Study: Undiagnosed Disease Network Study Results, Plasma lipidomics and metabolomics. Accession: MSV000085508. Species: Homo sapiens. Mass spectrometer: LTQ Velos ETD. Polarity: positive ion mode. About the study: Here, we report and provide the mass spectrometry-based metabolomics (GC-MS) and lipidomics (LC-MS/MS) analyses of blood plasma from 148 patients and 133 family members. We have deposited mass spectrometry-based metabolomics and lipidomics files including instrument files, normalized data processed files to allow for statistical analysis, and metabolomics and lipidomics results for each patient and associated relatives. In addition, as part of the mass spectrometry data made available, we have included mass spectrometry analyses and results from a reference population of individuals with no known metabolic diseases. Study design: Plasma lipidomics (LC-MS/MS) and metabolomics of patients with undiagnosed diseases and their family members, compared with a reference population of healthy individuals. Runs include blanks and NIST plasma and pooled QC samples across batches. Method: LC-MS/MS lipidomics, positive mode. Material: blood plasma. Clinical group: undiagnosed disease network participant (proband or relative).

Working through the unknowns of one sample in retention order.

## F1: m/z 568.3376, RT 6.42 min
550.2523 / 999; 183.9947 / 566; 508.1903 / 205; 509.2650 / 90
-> Ion formula probably C30H51NO7P+. A better scan would help confirm this. Some main peaks are unassigned, so the spectrum may be mixed.

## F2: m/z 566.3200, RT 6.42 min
507.2466 / 999 C25H41NaO7P+; 146.9815 / 526 C2H5NaO4P+; 383.2549 / 263; 566.3202 / 207 C28H50NNaO7P+ precursor; 361.2731 / 169 C23H37O3+
-> Likely the lipid LPC 20:4 (C28H50NO7P, [M+Na]+). Confidence 0.85.

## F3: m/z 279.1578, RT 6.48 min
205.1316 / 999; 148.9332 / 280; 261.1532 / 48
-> Ion formula C16H23O4+; adduct and structure open. A better scan would help confirm this. Some main peaks are unassigned, so the spectrum may be mixed.

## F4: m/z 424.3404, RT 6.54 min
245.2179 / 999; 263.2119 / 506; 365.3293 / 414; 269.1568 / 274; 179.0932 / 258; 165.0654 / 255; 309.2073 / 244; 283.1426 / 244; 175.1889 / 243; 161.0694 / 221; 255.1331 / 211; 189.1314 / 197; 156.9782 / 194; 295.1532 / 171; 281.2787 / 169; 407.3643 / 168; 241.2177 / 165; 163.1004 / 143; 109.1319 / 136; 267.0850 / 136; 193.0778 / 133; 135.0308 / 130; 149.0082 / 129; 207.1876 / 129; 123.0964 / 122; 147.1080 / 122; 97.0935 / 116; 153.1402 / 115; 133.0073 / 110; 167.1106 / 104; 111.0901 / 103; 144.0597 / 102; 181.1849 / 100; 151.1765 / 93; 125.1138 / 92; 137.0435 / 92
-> Ion formula probably C25H46NO4+. A better scan would help confirm this.

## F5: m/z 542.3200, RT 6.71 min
483.2473 / 999 C23H41NaO7P+; 104.1067 / 378 C5H14NO+; 542.3209 / 204 C26H50NNaO7P+ precursor; 146.9816 / 83 C2H5NaO4P+
-> C26H50NNaO7P+; most likely C26H50NO7P as [M+Na]+. No structure assigned. Confidence 0.99.

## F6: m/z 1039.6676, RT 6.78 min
184.0730 / 999 C5H15NO4P+; 520.3389 / 827; 104.1067 / 547 C5H14NO+; 521.3420 / 192; 502.3286 / 162
-> Ion formula probably C52H101N2O14P2+. Class: Glycerophospholipids. Confidence 0.84.

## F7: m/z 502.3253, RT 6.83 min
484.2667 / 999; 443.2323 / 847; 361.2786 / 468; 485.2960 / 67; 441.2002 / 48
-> Ion formula probably C26H49NO6P+. A better scan would help confirm this. Some main peaks are unassigned, so the spectrum may be mixed.

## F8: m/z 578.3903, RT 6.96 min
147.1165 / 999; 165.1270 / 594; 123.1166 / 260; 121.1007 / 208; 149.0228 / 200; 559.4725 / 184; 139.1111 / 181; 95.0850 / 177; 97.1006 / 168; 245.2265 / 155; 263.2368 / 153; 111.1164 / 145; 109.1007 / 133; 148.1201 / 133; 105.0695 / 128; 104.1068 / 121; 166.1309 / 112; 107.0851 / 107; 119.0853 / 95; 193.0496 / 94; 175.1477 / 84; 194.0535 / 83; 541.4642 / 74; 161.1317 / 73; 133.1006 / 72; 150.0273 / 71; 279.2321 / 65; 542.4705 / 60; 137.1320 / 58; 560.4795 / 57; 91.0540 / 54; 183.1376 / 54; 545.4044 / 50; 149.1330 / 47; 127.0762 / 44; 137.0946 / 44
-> Low-mass fragments fit 165.1270 C11H17O+, 161.1317 C12H17+, 147.1165 C11H15+, 137.1320 C10H17+, 133.1006 C10H13+, 123.1166 C9H15+, 121.1007 C9H13+, 119.0853 C9H11+, 111.1164 C8H15+, 109.1007 C8H13+, 107.0851 C8H11+, 105.0695 C8H9+, 104.1068 C5H14NO+, 97.1006 C7H13+, 95.0850 C7H11+, 91.0540 C7H7+. No formula scored well. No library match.

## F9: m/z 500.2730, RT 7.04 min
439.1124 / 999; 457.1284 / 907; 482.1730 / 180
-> Ion formula C23H44NNaO7P+; adduct and structure open. A better scan would help confirm this. Some main peaks are unassigned, so the spectrum may be mixed.

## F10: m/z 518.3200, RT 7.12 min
459.2473 / 999 C21H41NaO7P+; 146.9816 / 595 C2H5NaO4P+; 313.2732 / 367 C19H37O3+; 518.3205 / 358 C24H50NNaO7P+ precursor
-> A weak lead: LPC 16:0, C24H50NO7P, [M+Na]+. Confidence 0.64.

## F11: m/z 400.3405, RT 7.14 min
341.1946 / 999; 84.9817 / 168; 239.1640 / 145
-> Ion formula C23H46NO4+; adduct and structure open. A better scan would help confirm this. Some main peaks are unassigned, so the spectrum may be mixed.

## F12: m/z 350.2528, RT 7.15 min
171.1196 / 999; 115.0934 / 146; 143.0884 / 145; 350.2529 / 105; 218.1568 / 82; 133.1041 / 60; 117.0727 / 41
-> Candidate ion formulas, none certain: C18H40NOS2+ (score 0.18, explains 82%). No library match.

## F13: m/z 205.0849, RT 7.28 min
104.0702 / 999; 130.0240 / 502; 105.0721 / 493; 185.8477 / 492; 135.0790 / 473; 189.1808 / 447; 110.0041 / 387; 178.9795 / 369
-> Ion formula probably C12H13O3+. A better scan would help confirm this.

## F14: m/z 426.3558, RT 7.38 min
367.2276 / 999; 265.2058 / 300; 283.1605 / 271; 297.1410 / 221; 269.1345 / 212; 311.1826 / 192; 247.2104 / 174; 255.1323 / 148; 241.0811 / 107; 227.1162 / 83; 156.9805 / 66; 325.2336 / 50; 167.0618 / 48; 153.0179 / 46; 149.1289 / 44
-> Ion formula probably C25H48NO4+. A better scan would help confirm this. Some main peaks are unassigned, so the spectrum may be mixed.

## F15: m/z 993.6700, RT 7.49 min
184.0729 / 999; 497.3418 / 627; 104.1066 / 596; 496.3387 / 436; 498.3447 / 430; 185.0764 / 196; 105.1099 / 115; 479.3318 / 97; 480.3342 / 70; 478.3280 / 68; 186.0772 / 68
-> Ion formula probably C48H101N2O14P2+. What was isolated is the M+2 isotope of that ion. Confidence 0.62.

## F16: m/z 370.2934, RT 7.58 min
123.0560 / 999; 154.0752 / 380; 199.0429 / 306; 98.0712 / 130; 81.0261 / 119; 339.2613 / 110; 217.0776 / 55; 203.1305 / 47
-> Ion formula probably C21H40NO4+. A better scan would help confirm this.
